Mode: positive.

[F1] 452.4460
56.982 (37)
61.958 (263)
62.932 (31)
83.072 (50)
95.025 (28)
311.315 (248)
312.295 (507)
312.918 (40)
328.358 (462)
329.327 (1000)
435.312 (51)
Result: Ion formula probably C29H58NO2+. tR 17.6 min.

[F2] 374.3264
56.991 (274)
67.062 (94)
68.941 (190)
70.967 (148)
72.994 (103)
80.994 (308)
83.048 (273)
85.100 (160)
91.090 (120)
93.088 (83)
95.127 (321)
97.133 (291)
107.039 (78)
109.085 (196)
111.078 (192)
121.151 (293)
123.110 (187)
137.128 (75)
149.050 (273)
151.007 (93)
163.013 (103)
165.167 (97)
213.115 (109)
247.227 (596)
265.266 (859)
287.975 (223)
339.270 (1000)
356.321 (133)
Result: Composition C21H44NO4+; not identified further. This scan alone may not settle the call. Much of the strong signal is not assigned to this ion. tR 17.6 min.

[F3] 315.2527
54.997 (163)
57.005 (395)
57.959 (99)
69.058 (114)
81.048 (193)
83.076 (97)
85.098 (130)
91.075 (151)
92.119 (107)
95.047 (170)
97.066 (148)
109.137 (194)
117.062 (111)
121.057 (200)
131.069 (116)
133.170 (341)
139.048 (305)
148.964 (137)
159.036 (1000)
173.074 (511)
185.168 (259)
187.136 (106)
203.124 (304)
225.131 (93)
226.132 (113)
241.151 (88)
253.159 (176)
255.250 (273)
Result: Ion formula probably C18H35O4+. Much of the strong signal is not assigned to this ion. tR 17.6 min.

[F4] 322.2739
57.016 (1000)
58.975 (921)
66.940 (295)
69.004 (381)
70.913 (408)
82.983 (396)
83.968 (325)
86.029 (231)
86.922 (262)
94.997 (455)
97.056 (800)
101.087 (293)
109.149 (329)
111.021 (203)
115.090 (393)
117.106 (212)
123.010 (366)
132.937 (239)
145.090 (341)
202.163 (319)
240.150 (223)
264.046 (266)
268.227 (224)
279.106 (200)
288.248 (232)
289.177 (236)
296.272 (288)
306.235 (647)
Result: Ion formula probably C20H36NO2+. Much of the strong signal is not assigned to this ion. tR 17.6 min.

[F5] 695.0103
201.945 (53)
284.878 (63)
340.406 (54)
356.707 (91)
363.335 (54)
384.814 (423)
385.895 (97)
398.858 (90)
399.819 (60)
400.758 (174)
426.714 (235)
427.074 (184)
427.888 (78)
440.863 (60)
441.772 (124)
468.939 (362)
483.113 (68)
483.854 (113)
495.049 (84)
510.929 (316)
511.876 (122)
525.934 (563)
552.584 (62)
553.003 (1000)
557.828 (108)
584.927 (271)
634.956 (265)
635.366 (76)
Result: Likely inorganic or metal-containing ion. tR 17.6 min.

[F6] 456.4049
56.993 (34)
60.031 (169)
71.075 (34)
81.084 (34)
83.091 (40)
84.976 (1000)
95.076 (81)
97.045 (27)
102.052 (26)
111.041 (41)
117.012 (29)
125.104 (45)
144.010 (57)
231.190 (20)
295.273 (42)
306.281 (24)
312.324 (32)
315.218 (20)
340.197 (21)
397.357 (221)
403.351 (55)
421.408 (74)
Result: Composition C27H54NO4+; not identified further. This scan alone may not settle the call. tR 17.6 min.

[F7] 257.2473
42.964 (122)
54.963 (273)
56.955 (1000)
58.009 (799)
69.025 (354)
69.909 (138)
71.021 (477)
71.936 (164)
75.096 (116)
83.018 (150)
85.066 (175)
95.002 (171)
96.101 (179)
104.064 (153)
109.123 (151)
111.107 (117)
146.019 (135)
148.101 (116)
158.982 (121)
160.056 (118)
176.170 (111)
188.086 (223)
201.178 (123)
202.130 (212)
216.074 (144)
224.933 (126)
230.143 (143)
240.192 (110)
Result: Ion formula probably C16H33O2+. Another ion of the same compound would help confirm this. Much of the strong signal is not assigned to this ion. tR 17.6 min.

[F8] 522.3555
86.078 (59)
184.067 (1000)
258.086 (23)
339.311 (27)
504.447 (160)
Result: Composition C26H53NO7P+; not identified further. Much of the strong signal is not assigned to this ion. tR 17.6 min.

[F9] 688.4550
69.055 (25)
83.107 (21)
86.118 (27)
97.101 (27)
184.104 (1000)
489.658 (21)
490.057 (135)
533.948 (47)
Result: Ion formula probably C36H67NO9P+. This scan alone may not settle the call. Much of the strong signal is not assigned to this ion. tR 17.6 min.

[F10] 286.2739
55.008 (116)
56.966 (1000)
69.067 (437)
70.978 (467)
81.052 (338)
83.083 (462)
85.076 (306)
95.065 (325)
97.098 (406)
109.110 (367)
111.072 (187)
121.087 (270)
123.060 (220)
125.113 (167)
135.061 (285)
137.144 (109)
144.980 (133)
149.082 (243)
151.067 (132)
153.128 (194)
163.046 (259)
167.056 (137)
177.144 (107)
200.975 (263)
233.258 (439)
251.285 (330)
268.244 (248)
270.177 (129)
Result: Ion formula probably C17H36NO2+. Much of the strong signal is not assigned to this ion. tR 17.6 min.

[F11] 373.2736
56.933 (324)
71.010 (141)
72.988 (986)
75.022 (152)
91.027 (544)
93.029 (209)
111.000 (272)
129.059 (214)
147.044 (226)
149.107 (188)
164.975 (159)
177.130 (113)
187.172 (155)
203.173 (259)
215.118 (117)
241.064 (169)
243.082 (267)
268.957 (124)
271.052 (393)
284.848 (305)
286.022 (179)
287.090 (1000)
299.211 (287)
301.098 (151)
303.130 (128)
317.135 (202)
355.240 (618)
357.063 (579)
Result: Ion formula probably C24H37O3+. Much of the strong signal is not assigned to this ion. tR 17.6 min.

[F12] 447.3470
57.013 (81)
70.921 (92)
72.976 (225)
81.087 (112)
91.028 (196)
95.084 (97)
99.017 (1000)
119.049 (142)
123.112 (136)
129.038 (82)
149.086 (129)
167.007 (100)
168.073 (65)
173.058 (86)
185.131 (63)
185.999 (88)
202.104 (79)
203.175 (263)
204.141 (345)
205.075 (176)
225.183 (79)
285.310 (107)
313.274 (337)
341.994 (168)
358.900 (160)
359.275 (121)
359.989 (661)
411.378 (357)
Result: Ion formula probably C28H47O4+. Much of the strong signal is not assigned to this ion. tR 17.6 min.

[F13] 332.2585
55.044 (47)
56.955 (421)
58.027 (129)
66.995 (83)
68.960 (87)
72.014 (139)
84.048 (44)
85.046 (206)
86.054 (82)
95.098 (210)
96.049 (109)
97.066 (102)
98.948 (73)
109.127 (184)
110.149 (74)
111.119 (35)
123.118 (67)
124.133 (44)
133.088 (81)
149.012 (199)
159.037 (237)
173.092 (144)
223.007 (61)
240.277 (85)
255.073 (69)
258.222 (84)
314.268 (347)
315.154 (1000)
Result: Ion formula probably C21H34NO2+. Much of the strong signal is not assigned to this ion. tR 17.6 min.

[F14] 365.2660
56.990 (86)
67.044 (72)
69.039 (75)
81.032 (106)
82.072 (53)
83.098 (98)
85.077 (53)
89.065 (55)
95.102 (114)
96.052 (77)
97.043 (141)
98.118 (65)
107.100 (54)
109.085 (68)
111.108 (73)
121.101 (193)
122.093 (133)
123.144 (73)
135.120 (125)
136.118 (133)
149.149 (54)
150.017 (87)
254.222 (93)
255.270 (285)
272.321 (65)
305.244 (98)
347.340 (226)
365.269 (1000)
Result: Neutral losses: C2H4O2 to 305.244. No confident formula. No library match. tR 17.7 min.

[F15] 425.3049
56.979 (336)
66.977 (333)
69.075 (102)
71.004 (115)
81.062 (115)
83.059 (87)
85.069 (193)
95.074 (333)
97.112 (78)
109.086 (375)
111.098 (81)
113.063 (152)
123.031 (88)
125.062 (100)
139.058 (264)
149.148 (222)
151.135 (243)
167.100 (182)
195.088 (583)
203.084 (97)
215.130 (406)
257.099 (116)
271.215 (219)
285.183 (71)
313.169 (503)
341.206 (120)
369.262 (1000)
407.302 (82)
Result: Ion formula probably C28H41O3+. This scan alone may not settle the call. Much of the strong signal is not assigned to this ion. tR 17.7 min.

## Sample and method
Species: Homo sapiens
Acquired on: Orbitrap Eclipse
Method: MS/MS in quadrupole linear ion trap
Material: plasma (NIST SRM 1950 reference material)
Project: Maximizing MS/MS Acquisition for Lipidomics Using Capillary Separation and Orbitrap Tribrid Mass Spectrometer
